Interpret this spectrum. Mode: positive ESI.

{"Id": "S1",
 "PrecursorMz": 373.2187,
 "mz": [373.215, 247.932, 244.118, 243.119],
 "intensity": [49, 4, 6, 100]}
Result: Not annotated. tR 296 s.

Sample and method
Sample origin: Homo sapiens
Acquired on: maXis
Study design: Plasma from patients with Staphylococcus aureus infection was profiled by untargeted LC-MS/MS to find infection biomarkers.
Material: plasma
Project: S aureus infection biomarkers
Keywords: GNPS, Metabolomics, plasma, human
Repository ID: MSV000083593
